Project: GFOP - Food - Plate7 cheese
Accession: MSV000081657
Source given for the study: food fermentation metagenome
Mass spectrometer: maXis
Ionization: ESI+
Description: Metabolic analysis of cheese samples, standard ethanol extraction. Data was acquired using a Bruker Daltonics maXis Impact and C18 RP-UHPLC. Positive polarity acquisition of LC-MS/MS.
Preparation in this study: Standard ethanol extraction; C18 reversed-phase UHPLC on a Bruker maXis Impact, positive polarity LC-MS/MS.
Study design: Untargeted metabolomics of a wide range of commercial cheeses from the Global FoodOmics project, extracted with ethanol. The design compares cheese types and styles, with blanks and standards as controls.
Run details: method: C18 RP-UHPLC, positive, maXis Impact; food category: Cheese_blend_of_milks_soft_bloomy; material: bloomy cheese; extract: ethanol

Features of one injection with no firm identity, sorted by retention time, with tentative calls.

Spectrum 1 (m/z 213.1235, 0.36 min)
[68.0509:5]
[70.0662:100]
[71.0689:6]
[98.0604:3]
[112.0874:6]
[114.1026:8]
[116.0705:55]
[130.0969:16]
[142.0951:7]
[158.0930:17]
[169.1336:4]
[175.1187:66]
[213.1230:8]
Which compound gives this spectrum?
The ion is C10H17N2O3+. A better scan would help confirm this.

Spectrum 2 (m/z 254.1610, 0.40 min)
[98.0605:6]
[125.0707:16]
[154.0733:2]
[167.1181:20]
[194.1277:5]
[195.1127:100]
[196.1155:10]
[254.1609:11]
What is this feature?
Tentatively Verpacamide A, NC(N)=NCCCC1NC(=O)C2CCCN2C1=O or a related isomer (C11H19N5O2, [M+H]+). Likely class: Carboxylic acids and derivatives. (p = 0.59).
Structure candidates for C11H19N5O2 [M+H]+, most likely first: Verpacamide A, NC(N)=NCCCC1NC(=O)C2CCCN2C1=O (59%); something else (41%)
Peak formulas, by exact mass: 98.0605 C5H8NO+ loss of C6H12N4O; 125.0707 C6H9N2O+ loss of C5H11N3O; 167.1181 C9H15N2O+ loss of C2H5N3O; 195.1127 C10H15N2O2+ loss of CH5N3; 254.1609 precursor

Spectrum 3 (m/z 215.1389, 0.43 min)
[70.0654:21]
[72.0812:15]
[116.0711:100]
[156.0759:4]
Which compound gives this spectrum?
Likely Valylproline, CC(C)C(N)C(=O)N1CCCC1C(=O)O or a close isomer (C10H18N2O3, [M+H]+). Likely class: Carboxylic acids and derivatives. (p = 0.76).
Structure candidates for C10H18N2O3 [M+H]+, most likely first: Valylproline, CC(C)C(N)C(=O)N1CCCC1C(=O)O (76%); something else (24%)
Peak formulas, by exact mass: 70.0654 C4H8N+ loss of C6H11NO3; 72.0812 C4H10N+ loss of C6H9NO3; 116.0711 C5H10NO2+ loss of C5H9NO

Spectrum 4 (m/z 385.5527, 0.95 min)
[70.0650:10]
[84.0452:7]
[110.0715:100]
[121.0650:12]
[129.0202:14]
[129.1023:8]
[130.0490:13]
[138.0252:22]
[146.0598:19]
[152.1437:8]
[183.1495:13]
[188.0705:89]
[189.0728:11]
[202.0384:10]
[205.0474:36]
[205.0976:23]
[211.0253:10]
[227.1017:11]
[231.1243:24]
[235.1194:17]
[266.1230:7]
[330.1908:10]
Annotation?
Fragments with one fitting formula: 152.1437 C10H18N+, 84.0452 C4H6NO+, 70.0650 C4H8N+. No confident formula. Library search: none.

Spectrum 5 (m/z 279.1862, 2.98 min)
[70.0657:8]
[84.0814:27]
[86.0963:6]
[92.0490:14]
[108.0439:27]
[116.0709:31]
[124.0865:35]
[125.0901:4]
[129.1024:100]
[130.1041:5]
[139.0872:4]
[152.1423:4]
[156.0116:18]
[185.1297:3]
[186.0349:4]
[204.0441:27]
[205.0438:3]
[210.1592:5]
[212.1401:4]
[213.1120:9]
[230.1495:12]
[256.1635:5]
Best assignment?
Fragments with one fitting formula: 116.0709 C5H10NO2+, 92.0490 C6H6N+, 86.0963 C5H12N+, 84.0814 C5H10N+, 70.0657 C4H8N+. No confident formula. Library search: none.

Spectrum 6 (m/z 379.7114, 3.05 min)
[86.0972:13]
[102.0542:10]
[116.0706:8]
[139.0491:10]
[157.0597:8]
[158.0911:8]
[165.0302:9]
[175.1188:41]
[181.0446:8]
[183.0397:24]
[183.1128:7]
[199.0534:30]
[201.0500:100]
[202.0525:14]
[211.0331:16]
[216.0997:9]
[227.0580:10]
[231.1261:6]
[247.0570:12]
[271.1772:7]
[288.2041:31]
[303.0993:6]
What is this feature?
Fragments with one fitting formula: 116.0706 C5H10NO2+, 102.0542 C4H8NO2+, 86.0972 C5H12N+. No confident formula. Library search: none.

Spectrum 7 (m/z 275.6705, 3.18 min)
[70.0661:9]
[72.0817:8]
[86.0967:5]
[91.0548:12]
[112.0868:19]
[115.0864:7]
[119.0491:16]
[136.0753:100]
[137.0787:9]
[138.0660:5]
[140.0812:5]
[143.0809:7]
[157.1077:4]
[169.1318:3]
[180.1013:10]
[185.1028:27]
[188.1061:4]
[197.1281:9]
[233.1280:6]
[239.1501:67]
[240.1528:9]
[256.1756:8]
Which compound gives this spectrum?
Fragments with one fitting formula: 72.0817 C4H10N+, 70.0661 C4H8N+. No confident formula. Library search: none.

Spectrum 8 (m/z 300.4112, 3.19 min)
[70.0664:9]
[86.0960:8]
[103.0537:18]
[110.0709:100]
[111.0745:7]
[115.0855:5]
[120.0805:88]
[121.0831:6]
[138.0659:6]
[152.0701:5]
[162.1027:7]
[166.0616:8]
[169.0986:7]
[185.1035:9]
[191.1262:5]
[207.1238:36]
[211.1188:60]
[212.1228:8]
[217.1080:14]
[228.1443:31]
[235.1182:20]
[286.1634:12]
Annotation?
Fragments with one fitting formula: 86.0960 C5H12N+. No confident formula. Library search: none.

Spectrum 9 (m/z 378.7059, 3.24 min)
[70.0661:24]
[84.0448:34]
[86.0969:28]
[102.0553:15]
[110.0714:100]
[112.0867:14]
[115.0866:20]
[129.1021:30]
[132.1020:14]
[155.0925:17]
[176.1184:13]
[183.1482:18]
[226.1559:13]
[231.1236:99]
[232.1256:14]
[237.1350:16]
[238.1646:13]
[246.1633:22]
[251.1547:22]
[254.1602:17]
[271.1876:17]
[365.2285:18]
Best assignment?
Fragments with one fitting formula: 155.0925 C6H11N4O+, 115.0866 C5H11N2O+, 112.0867 C5H10N3+, 102.0553 C4H8NO2+, 86.0969 C5H12N+, 84.0448 C4H6NO+, 70.0661 C4H8N+. No confident formula. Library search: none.

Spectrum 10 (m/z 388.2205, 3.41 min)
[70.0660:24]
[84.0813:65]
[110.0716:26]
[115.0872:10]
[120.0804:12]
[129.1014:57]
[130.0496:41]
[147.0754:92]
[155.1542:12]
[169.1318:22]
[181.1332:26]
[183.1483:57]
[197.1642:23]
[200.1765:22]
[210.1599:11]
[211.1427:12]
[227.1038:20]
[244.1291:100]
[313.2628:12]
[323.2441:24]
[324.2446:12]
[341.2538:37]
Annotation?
Fragments with one fitting formula: 155.1542 C9H19N2+, 130.0496 C5H8NO3+, 120.0804 C8H10N+, 115.0872 C5H11N2O+, 84.0813 C5H10N+, 70.0660 C4H8N+. No confident formula. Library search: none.

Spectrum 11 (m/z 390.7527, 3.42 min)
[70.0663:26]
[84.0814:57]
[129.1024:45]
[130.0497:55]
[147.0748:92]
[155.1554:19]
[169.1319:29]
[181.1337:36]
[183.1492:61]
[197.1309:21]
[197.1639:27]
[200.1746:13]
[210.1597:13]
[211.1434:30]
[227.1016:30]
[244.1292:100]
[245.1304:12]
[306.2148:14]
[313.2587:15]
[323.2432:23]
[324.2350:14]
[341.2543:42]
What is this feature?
Fragments with one fitting formula: 130.0497 C5H8NO3+, 84.0814 C5H10N+. No confident formula. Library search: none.

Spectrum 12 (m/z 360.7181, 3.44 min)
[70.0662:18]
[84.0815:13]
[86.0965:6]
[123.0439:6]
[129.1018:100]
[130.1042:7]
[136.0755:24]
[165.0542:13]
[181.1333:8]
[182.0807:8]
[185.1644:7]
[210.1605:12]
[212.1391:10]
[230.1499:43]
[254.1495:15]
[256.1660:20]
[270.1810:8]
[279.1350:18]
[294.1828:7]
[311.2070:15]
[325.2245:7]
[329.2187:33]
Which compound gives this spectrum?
Fragments with one fitting formula: 86.0965 C5H12N+, 84.0815 C5H10N+. No confident formula. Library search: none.

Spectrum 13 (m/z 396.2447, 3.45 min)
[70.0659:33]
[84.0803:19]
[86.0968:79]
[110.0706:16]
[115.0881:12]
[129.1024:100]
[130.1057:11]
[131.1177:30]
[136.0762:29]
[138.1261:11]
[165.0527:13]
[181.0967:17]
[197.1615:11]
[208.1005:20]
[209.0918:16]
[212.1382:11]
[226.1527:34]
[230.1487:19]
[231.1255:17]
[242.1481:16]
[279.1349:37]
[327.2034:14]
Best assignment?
Fragments with one fitting formula: 136.0762 C8H10NO+, 110.0706 C5H8N3+, 86.0968 C5H12N+, 84.0803 C5H10N+, 70.0659 C4H8N+. No confident formula. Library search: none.

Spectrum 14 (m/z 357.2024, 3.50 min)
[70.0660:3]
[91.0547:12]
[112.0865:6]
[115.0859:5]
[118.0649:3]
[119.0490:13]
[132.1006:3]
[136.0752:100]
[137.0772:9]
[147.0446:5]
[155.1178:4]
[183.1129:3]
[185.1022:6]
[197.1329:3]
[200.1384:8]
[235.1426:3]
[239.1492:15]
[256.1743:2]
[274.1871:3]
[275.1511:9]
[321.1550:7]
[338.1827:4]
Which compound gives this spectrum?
Tentative composition C20H30NaO4+. The call may need more than this one scan. Much of the strong signal is not assigned to this ion.

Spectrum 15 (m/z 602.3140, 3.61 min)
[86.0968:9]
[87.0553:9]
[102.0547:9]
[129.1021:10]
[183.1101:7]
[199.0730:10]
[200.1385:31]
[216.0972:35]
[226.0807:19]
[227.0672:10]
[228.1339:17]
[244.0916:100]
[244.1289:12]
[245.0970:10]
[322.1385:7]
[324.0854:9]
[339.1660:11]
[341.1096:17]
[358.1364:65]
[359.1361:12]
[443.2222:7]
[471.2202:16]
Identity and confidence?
Tentatively CC(C)CC(NC(=O)C(CC(C)C)NC(=O)C(CC(N)=O)NC(=O)C(CCC(=O)O)NC(=O)C(N)CC(N)=O)C(=O)O or a related isomer (C25H43N7O10, [M+H]+). (p = 0.52).
Structure candidates for C25H43N7O10 [M+H]+, most likely first: CC(C)CC(NC(=O)C(CC(C)C)NC(=O)C(CC(N)=O)NC(=O)C(CCC(=O)O)NC(=O)C(N)CC(N)=O)C(=O)O (18%); CCC(C)C(NC(=O)C(CC(N)=O)NC(=O)C(CCC(=O)O)NC(=O)C(N)CC(N)=O)C(=O)NC(CC(C)C)C(=O)O (in silico) (3%); something else (79%)
Peak formulas, by exact mass: 86.0968 C5H12N+; 87.0553 C3H7N2O+; 102.0547 C4H8NO2+; 199.0730 C9H7N6+; 216.0972 C8H14N3O4+; 228.1339 C10H18N3O3+; 244.1289 C10H18N3O4+; 341.1096 C13H17N4O7+; 358.1364 C13H20N5O7+; 359.1361 C16H23O9+
